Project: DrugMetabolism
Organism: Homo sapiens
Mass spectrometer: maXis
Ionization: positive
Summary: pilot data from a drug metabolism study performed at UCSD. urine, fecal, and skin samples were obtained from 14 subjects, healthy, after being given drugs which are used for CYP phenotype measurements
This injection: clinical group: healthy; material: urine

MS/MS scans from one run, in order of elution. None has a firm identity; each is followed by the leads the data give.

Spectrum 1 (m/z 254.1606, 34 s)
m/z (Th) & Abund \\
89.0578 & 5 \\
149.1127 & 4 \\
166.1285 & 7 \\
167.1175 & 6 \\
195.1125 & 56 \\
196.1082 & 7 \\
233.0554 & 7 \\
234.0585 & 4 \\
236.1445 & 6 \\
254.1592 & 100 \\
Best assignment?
Tentatively Verpacamide A, NC(N)=NCCCC1NC(=O)C2CCCN2C1=O or a related isomer (C11H19N5O2, [M+H]+). This scan alone may not settle the call.
Ranked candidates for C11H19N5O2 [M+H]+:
0.61 Verpacamide A, NC(N)=NCCCC1NC(=O)C2CCCN2C1=O
0.39 other
Peaks:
254.1592 C11H20N5O2+ precursor
196.1082 C9H14N3O2+ (C2H6N2 lost)
195.1125 C10H15N2O2+ (CH5N3 lost)
167.1175 C9H15N2O+ (C2H5N3O lost)

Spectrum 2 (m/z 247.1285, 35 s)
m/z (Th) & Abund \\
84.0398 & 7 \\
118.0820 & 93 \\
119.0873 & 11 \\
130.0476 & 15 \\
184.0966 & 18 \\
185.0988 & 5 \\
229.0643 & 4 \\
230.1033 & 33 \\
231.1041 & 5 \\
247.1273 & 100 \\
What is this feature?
Best ion formula, uncertain: C10H19N2O5+. This scan alone may not settle the call.

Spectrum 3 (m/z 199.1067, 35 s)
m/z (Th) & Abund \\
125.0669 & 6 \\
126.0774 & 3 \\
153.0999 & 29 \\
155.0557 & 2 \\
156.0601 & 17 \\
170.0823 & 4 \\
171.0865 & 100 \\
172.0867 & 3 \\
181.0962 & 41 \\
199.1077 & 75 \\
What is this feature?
Best ion formula, uncertain: C9H15N2O3+.

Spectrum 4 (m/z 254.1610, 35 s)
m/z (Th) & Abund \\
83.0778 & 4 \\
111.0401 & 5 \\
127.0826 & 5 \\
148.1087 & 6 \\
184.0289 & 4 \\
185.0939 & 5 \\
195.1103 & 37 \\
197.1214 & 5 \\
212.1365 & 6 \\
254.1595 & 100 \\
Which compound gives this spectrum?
Tentatively Verpacamide A, NC(N)=NCCCC1NC(=O)C2CCCN2C1=O or a related isomer (C11H19N5O2, [M+H]+). This scan alone may not settle the call.
Ranked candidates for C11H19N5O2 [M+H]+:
0.56 Verpacamide A, NC(N)=NCCCC1NC(=O)C2CCCN2C1=O
0.44 other
Peaks:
254.1595 C11H20N5O2+ precursor
195.1103 C8H13N5O+•
185.0939 C11H11N3+•

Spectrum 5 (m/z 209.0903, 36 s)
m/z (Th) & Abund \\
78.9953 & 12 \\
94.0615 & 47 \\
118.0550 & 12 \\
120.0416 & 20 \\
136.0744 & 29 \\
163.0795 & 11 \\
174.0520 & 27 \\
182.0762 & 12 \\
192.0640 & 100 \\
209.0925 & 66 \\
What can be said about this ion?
Losses from the precursor: NH3 to 192.0640, H2O + NH3 to 174.0520.

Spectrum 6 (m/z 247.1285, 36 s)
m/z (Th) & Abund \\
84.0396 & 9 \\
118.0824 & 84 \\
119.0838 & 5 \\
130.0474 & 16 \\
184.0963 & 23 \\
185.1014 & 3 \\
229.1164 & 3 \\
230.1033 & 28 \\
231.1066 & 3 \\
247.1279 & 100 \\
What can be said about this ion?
Composition C10H19N2O5+; not identified further. This scan alone may not settle the call.

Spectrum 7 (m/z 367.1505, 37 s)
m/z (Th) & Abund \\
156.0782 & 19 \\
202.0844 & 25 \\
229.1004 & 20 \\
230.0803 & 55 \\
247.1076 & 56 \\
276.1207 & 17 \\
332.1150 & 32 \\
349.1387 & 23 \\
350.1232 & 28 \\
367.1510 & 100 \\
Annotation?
[M+H]+ of C17H22N2O7; best candidate, uncertain: Tryptophan 2-C-mannoside, NC(Cc1c(C2OC(CO)C(O)C(O)C2O)[nH]c2ccccc12)C(=O)O. Class: Indoles and derivatives.
Ranked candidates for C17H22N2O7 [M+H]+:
0.55 Tryptophan 2-C-mannoside, NC(Cc1c(C2OC(CO)C(O)C(O)C2O)[nH]c2ccccc12)C(=O)O
0.05 1-beta-D-Glucopyranosyl-L-tryptophan, NC(Cc1cn(C2OC(CO)C(O)C(O)C2O)c2ccccc12)C(=O)O
0.05 O=C(O)C1Cc2c([nH]c3ccccc23)C(C(O)C(O)C(O)C(O)CO)N1
0.35 other
Peaks:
367.1510 C17H23N2O7+ precursor
350.1232 C17H20NO7+ (NH3 lost)
349.1387 C17H21N2O6+ (H2O lost)
276.1207 C15H18NO4+ (C2H5NO3 lost)
247.1076 C13H15N2O3+
230.0803 C13H12NO3+
202.0844 C12H12NO2+

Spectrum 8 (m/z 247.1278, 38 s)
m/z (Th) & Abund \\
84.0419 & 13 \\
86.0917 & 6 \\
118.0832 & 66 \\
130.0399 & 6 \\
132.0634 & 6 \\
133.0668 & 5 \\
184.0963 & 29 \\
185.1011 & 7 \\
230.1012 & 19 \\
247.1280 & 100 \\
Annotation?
Composition C10H19N2O5+; not identified further.

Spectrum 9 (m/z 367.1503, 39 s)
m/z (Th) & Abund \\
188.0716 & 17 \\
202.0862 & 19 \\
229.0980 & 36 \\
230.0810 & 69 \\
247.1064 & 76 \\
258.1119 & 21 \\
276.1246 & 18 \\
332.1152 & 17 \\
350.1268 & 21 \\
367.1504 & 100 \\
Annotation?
Likely 1-beta-D-Glucopyranosyl-L-tryptophan, NC(Cc1cn(C2OC(CO)C(O)C(O)C2O)c2ccccc12)C(=O)O or a close isomer (C17H22N2O7, [M+H]+).
Ranked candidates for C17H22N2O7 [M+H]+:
0.30 Tryptophan 2-C-mannoside, NC(Cc1c(C2OC(CO)C(O)C(O)C2O)[nH]c2ccccc12)C(=O)O
0.12 O=C(O)C1Cc2c([nH]c3ccccc23)C(C(O)C(O)C(O)C(O)CO)N1
0.10 1-beta-D-Glucopyranosyl-L-tryptophan, NC(Cc1cn(C2OC(CO)C(O)C(O)C2O)c2ccccc12)C(=O)O
0.48 other
Peaks:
367.1504 C17H23N2O7+ precursor
258.1119 C15H16NO3+
247.1064 C13H15N2O3+
230.0810 C13H12NO3+
202.0862 C12H12NO2+

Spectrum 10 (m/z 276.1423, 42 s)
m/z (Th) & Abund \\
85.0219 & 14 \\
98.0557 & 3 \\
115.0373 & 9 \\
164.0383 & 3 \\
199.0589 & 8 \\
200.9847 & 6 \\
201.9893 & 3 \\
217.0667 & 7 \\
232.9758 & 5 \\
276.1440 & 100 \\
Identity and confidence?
Best ion formula, uncertain: C12H22NO6+. This scan alone may not settle the call.

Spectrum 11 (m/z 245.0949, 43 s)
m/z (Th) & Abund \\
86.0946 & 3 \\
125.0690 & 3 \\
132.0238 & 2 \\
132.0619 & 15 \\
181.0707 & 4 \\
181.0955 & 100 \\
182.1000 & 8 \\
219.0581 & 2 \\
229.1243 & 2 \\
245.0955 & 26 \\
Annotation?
C10H17N2O3S+; most likely C10H16N2O3S as [M+H]+. No structure assigned. This scan alone may not settle the call.
Peaks:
245.0955 C10H17N2O3S+ precursor
181.0955 C9H13N2O2+ (CH4OS lost)

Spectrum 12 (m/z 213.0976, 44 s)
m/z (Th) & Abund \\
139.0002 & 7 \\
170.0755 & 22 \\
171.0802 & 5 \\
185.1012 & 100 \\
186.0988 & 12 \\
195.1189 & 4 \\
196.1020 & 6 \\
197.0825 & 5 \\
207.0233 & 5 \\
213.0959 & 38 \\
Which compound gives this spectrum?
Composition C8H13N4O3+; not identified further. This scan alone may not settle the call.

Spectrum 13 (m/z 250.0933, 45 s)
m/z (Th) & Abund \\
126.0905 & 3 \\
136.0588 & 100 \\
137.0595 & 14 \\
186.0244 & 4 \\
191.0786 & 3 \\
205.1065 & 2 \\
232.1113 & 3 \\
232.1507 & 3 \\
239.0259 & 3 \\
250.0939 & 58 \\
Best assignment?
Not annotated.

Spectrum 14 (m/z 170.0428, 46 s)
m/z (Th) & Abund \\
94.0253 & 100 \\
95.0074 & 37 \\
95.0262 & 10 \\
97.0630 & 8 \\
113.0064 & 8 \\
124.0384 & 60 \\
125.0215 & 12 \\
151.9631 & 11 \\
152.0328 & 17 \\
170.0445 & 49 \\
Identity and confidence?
Losses from the precursor: H2O to 152.0328, CH3NO to 125.0215.

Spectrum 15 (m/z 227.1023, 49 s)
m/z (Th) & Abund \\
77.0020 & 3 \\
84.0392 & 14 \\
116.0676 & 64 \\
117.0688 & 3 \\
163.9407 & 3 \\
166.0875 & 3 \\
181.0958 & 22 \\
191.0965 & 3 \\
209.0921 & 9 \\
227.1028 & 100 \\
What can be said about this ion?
Composition C10H15N2O4+; not identified further. This scan alone may not settle the call.

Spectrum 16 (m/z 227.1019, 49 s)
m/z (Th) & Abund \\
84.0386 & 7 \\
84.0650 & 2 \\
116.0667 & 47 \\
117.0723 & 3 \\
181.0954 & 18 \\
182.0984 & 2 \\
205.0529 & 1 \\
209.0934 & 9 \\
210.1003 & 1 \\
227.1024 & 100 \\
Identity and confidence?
Composition C10H15N2O4+; not identified further.

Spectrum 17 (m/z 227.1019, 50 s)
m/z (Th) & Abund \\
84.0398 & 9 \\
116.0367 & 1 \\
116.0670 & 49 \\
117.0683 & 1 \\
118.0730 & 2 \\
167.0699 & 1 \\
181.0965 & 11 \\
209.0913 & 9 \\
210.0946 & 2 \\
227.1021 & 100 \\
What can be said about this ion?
Composition C10H15N2O4+; not identified further. This scan alone may not settle the call.

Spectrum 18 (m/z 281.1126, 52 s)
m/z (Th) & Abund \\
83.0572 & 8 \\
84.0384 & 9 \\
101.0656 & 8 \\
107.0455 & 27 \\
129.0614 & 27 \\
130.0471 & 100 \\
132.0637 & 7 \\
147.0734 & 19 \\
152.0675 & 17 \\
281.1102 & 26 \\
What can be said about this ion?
Composition C13H17N2O5+; not identified further. This scan alone may not settle the call. Much of the strong signal is not assigned to this ion.

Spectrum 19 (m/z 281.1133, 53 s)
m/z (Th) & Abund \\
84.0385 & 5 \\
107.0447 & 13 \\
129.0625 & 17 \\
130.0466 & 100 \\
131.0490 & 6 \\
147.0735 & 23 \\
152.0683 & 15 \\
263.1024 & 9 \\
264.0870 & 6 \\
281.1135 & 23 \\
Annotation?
Composition C13H17N2O5+; not identified further. This scan alone may not settle the call. Much of the strong signal is not assigned to this ion.

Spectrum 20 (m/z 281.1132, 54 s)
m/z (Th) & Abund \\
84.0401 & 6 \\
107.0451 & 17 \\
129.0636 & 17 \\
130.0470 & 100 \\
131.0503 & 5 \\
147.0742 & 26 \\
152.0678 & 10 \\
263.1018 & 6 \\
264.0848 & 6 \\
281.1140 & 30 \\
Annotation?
Composition C13H17N2O5+; not identified further. This scan alone may not settle the call. Much of the strong signal is not assigned to this ion.

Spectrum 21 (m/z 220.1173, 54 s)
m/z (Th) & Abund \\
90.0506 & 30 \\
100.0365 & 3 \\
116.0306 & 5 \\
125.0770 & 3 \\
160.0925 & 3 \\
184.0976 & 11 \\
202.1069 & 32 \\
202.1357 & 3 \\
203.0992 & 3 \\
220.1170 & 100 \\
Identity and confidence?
Composition C9H18NO5+; not identified further. This scan alone may not settle the call.

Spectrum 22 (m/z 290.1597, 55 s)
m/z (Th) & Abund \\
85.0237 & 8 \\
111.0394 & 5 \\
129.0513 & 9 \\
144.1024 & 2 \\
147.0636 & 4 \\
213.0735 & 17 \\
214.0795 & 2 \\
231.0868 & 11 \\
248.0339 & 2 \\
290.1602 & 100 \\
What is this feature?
Composition C13H24NO6+; not identified further. This scan alone may not settle the call.

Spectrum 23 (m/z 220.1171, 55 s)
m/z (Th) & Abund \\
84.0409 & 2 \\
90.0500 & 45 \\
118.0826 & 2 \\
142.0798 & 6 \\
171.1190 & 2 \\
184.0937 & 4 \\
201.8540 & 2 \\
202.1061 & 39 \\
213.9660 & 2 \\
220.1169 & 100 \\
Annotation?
Composition C9H18NO5+; not identified further. This scan alone may not settle the call.

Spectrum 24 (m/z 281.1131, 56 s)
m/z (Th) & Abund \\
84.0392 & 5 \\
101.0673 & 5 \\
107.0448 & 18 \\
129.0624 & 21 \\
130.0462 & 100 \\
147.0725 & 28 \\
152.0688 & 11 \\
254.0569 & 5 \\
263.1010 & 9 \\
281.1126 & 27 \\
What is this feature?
Composition C13H17N2O5+; not identified further. This scan alone may not settle the call. Much of the strong signal is not assigned to this ion.

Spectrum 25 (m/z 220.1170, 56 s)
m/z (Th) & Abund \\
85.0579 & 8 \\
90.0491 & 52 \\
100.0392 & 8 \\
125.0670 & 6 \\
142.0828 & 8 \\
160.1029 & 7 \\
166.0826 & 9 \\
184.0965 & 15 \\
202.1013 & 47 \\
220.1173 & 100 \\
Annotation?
Composition C9H18NO5+; not identified further. This scan alone may not settle the call.

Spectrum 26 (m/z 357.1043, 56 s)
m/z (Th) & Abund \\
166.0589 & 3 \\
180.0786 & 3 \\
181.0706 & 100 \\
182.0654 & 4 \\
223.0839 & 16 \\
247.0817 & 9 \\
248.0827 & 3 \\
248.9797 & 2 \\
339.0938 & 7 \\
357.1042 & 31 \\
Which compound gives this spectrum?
Ranked ion formulas (unconfirmed): C16H16F3N2O4+ (94% of fragment height). Losses from the precursor: C6H8O6 to 181.0706.

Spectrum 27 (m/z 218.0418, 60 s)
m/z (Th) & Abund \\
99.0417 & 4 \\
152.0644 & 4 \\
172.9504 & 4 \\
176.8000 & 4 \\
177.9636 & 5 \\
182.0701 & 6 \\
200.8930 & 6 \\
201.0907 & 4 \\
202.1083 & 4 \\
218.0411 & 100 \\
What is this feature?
Composition C9H9NNaO4+; not identified further. This ion alone may not settle the call.

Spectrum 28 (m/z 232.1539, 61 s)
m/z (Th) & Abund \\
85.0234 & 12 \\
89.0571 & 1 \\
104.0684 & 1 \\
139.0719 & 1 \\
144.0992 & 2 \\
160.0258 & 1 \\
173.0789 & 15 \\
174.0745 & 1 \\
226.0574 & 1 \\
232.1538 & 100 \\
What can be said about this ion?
Composition C11H22NO4+; not identified further. This scan alone may not settle the call.

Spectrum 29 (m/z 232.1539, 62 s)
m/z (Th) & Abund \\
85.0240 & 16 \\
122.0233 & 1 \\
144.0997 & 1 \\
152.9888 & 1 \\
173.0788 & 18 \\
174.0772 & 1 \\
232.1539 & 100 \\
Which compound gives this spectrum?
Composition C11H22NO4+; not identified further. This scan alone may not settle the call.

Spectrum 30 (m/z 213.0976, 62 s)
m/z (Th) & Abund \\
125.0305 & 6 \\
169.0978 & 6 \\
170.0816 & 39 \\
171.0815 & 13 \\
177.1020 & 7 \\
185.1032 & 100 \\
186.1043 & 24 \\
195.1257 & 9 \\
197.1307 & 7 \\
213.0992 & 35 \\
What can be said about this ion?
[M+H]+ of C8H12N4O3; best candidate, uncertain: CN(C=O)c1c(N)n(C)c(=O)n(C)c1=O. Class: Diazines. This scan alone may not settle the call.
Ranked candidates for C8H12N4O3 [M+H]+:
0.58 CN(C=O)c1c(N)n(C)c(=O)n(C)c1=O
0.42 other
Peaks:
213.0992 C8H13N4O3+ precursor
185.1032 C7H13N4O2+ (CO lost)

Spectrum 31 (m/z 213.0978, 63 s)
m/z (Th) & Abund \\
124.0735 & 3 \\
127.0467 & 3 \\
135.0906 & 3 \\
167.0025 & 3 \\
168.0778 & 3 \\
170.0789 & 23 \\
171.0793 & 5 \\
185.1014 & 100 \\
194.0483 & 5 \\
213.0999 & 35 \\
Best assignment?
Composition C8H13N4O3+; not identified further. This scan alone may not settle the call.

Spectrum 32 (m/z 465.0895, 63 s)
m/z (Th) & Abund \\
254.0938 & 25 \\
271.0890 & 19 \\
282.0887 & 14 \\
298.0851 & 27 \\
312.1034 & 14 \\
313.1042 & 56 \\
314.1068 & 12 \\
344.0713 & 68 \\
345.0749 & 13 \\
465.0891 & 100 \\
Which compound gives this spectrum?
Ranked ion formulas (unconfirmed): C19H21N4O6S2+ (96% of fragment height).

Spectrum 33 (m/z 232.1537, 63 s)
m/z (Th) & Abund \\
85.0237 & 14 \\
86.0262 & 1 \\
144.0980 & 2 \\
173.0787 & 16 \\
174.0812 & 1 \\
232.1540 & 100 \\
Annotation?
Composition C11H22NO4+; not identified further. This scan alone may not settle the call.

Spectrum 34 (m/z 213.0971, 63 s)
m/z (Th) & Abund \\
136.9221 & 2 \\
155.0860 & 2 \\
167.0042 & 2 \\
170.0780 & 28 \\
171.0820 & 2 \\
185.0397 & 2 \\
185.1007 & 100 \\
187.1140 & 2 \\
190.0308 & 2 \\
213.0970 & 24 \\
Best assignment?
Composition C8H13N4O3+; not identified further. This scan alone may not settle the call.
